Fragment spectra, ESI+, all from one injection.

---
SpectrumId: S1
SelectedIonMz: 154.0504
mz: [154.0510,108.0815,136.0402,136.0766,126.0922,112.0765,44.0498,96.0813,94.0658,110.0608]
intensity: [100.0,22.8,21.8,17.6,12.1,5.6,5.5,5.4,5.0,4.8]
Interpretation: Ion C7H8NO3+, likely [M+H]+ of C7H7NO3; structure open. Collision energy 40.

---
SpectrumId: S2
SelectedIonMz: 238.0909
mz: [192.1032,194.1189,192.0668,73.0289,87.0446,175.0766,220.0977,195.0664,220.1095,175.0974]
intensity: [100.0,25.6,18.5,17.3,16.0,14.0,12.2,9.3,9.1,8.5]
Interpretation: By mass alone: 87.0446 C4H7O2+, 73.0289 C3H5O2+. Candidate ion formulas, none certain: C12H16NO2S+, score 0.15. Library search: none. Collision energy 30.

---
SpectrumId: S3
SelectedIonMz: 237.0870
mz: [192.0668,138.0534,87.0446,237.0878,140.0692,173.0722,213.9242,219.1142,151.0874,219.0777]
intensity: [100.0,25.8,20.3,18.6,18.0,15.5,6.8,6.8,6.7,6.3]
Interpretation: Precursor loses CH3NO to 192.0668, CH2O2 + H2O to 173.0722. By mass alone: 151.0874 C8H11N2O+, 87.0446 C4H7O2+. No confident formula. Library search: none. Collision energy 30.

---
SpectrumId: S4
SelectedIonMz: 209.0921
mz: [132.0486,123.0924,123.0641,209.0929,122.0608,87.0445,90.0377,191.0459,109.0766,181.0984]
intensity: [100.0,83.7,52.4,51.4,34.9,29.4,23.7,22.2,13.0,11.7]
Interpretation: Tentative composition C10H13N2O3+. Collision energy 30.

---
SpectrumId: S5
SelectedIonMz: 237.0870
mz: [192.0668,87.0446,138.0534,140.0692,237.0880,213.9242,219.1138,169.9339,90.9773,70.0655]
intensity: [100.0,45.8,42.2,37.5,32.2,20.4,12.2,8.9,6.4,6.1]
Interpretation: Precursor loses CH3NO to 192.0668. By mass alone: 87.0446 C4H7O2+, 70.0655 C4H8N+. No confident formula. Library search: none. Collision energy 30.

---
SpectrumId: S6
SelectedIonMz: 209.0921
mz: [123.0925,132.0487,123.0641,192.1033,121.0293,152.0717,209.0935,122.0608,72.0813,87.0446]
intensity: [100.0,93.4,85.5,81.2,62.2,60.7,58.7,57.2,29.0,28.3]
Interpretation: Ion C10H13N2O3+, likely [M+H]+ of C10H12N2O3; structure open. Estimated probability 0.82. Collision energy 30.
Peaks: 209.0935: C10H13N2O3+ precursor; 152.0717: C8H10NO2+; 123.0925: C7H11N2+; 122.0608: C7H8NO+; 121.0293: C7H5O2+; 87.0446: C4H7O2+; 72.0813: C4H10N+

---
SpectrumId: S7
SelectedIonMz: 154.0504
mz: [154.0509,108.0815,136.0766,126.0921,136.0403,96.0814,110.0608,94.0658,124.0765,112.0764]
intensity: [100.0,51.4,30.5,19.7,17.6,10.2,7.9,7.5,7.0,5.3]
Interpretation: Ion C7H8NO3+, likely [M+H]+ of C7H7NO3; structure open. Collision energy 40.

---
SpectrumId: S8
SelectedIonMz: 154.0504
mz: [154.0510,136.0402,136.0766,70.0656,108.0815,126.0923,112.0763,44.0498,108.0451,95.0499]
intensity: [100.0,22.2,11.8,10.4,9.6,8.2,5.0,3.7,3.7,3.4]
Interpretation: Ion C7H8NO3+, likely [M+H]+ of C7H7NO3; structure open. Collision energy 40.

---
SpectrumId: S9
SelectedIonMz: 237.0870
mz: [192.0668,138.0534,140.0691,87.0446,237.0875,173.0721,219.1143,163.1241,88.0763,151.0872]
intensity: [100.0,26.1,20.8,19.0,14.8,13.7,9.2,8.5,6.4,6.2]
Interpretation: Precursor loses CH3NO to 192.0668, CH2O2 + H2O to 173.0721. By mass alone: 151.0872 C8H11N2O+, 88.0763 C4H10NO+, 87.0446 C4H7O2+. No confident formula. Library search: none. Collision energy 30.

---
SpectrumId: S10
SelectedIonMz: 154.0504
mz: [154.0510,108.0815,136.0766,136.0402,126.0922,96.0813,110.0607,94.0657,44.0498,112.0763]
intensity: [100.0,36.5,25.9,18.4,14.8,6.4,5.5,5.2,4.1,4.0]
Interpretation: Ion C7H8NO3+, likely [M+H]+ of C7H7NO3; structure open. Collision energy 40.

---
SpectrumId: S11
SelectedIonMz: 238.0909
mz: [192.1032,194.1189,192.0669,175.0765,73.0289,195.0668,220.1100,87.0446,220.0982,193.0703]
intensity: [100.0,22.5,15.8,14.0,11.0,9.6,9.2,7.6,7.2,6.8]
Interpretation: By mass alone: 87.0446 C4H7O2+, 73.0289 C3H5O2+. Candidate ion formulas, none certain: C12H16NO2S+, score 0.28. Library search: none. Collision energy 30.

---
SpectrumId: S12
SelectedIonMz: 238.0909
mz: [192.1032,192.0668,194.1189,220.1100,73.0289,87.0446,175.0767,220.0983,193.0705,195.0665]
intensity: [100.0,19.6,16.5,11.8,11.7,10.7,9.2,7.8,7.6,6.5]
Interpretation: By mass alone: 87.0446 C4H7O2+, 73.0289 C3H5O2+. Candidate ion formulas, none certain: C12H16NO2S+, score 0.21. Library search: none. Collision energy 30.

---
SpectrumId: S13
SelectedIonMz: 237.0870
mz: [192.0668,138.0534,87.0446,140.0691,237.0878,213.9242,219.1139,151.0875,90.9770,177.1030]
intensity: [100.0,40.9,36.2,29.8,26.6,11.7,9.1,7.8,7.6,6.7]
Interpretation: Precursor loses CH3NO to 192.0668. By mass alone: 151.0875 C8H11N2O+, 87.0446 C4H7O2+. No confident formula. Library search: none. Collision energy 30.

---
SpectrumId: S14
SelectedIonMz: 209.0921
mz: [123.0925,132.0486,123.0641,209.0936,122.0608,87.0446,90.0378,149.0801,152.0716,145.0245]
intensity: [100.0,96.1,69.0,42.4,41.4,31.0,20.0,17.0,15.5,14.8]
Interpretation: Ion C10H13N2O3+, likely [M+H]+ of C10H12N2O3; structure open. Estimated probability 0.83. Collision energy 30.
Peaks: 209.0936: C10H13N2O3+ precursor; 152.0716: C8H10NO2+; 123.0925: C7H11N2+; 122.0608: C7H8NO+; 87.0446: C4H7O2+

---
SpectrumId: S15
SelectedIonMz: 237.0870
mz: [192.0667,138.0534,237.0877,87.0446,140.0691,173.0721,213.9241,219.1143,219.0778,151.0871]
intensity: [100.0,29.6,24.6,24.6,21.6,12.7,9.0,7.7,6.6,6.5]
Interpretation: Precursor loses CH3NO to 192.0667, CH2O2 + H2O to 173.0721. By mass alone: 151.0871 C8H11N2O+, 87.0446 C4H7O2+. No confident formula. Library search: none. Collision energy 30.

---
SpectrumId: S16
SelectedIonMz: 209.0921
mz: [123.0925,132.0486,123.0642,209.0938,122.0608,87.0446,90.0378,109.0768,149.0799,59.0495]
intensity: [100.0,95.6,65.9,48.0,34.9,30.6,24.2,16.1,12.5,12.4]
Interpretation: Tentative composition C10H13N2O3+. Collision energy 30.

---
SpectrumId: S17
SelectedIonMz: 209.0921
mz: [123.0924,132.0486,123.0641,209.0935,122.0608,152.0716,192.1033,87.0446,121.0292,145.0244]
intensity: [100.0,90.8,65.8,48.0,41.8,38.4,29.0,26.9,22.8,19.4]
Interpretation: Ion C10H13N2O3+, likely [M+H]+ of C10H12N2O3; structure open. Estimated probability 0.84. Collision energy 30.
Peaks: 209.0935: C10H13N2O3+ precursor; 152.0716: C8H10NO2+; 123.0924: C7H11N2+; 122.0608: C7H8NO+; 121.0292: C7H5O2+; 87.0446: C4H7O2+

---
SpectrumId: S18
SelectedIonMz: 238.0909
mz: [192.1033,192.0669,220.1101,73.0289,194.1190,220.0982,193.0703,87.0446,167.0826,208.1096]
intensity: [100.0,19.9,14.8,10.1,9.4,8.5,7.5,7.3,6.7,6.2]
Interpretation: By mass alone: 87.0446 C4H7O2+, 73.0289 C3H5O2+. Candidate ion formulas, none certain: C12H16NO2S+, score 0.16. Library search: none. Collision energy 30.

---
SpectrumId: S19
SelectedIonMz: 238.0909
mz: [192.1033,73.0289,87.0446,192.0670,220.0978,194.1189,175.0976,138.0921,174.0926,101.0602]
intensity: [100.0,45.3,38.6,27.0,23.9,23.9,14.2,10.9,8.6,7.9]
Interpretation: By mass alone: 138.0921 C8H12NO+, 101.0602 C5H9O2+, 87.0446 C4H7O2+, 73.0289 C3H5O2+. Candidate ion formulas, none certain: C12H16NO2S+, score 0.18. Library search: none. Collision energy 30.

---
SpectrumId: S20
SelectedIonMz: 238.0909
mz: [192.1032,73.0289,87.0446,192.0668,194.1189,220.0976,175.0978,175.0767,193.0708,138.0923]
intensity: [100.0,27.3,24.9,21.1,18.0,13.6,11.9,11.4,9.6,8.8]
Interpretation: By mass alone: 138.0923 C8H12NO+, 87.0446 C4H7O2+, 73.0289 C3H5O2+. Candidate ion formulas, none certain: C12H16NO2S+, score 0.20. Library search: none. Collision energy 30.

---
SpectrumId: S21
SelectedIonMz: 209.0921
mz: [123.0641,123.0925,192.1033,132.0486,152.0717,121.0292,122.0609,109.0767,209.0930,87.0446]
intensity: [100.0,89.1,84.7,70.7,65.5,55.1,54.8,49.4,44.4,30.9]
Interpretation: Ion C10H13N2O3+, likely [M+H]+ of C10H12N2O3; structure open. Estimated probability 0.84. Collision energy 30.
Peaks: 209.0930: C10H13N2O3+ precursor; 152.0717: C8H10NO2+; 123.0925: C7H11N2+; 122.0609: C7H8NO+; 121.0292: C7H5O2+; 109.0767: C6H9N2+; 87.0446: C4H7O2+

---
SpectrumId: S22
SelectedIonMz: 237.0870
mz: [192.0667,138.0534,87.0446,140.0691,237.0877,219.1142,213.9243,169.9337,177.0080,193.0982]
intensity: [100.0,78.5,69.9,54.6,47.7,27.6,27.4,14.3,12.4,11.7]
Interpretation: Precursor loses CO2 to 193.0982, CH3NO to 192.0667. By mass alone: 87.0446 C4H7O2+. No confident formula. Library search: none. Collision energy 30.

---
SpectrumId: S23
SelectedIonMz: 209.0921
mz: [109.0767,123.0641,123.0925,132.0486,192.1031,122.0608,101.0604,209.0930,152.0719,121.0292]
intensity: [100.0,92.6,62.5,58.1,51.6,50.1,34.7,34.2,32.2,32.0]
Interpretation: Ion C10H13N2O3+, likely [M+H]+ of C10H12N2O3; structure open. Estimated probability 0.83. Collision energy 30.
Peaks: 209.0930: C10H13N2O3+ precursor; 152.0719: C8H10NO2+; 123.0925: C7H11N2+; 122.0608: C7H8NO+; 121.0292: C7H5O2+; 109.0767: C6H9N2+; 101.0604: C5H9O2+

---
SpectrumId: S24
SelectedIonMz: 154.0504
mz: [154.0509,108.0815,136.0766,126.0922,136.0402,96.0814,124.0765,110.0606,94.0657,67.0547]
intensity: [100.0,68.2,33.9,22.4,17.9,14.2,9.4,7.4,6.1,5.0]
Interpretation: Ion C7H8NO3+, likely [M+H]+ of C7H7NO3; structure open. Collision energy 40.

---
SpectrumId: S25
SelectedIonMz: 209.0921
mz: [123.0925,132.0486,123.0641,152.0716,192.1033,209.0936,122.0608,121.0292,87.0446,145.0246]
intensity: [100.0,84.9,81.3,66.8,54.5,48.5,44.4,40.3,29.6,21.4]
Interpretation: Ion C10H13N2O3+, likely [M+H]+ of C10H12N2O3; structure open. Estimated probability 0.84. Collision energy 30.
Peaks: 209.0936: C10H13N2O3+ precursor; 152.0716: C8H10NO2+; 123.0925: C7H11N2+; 122.0608: C7H8NO+; 121.0292: C7H5O2+; 87.0446: C4H7O2+

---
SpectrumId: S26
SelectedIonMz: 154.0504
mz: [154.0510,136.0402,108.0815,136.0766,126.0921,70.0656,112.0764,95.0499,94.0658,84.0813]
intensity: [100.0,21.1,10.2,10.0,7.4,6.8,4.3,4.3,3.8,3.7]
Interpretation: Ion C7H8NO3+, likely [M+H]+ of C7H7NO3; structure open. Collision energy 40.

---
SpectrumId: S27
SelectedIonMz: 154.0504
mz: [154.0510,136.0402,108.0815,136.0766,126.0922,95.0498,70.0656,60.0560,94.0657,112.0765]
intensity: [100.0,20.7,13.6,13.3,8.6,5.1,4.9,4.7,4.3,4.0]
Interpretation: Ion C7H8NO3+, likely [M+H]+ of C7H7NO3; structure open. Collision energy 40.

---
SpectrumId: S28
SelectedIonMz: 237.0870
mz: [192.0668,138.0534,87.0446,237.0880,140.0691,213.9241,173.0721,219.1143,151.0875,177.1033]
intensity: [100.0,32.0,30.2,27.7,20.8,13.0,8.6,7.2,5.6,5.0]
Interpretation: Precursor loses CH3NO to 192.0668. By mass alone: 151.0875 C8H11N2O+, 87.0446 C4H7O2+. No confident formula. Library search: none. Collision energy 30.

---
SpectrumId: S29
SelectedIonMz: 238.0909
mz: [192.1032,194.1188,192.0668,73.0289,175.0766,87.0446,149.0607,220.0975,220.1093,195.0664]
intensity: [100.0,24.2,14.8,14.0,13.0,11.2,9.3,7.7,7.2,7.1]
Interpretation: By mass alone: 87.0446 C4H7O2+, 73.0289 C3H5O2+. Candidate ion formulas, none certain: C12H16NO2S+, score 0.20. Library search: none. Collision energy 30.

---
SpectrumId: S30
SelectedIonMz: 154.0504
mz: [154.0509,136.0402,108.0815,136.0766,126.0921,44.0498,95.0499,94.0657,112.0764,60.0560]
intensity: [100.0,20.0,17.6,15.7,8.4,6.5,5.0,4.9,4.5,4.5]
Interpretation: Ion C7H8NO3+, likely [M+H]+ of C7H7NO3; structure open. Collision energy 40.

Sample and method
Acquired on: Thermo Orbitrap Exploris 480
Study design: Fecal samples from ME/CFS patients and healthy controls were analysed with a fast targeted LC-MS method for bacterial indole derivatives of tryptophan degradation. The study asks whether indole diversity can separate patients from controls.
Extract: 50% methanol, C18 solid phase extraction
Material: feces
Clinical group: ME/CFS patient
Sample: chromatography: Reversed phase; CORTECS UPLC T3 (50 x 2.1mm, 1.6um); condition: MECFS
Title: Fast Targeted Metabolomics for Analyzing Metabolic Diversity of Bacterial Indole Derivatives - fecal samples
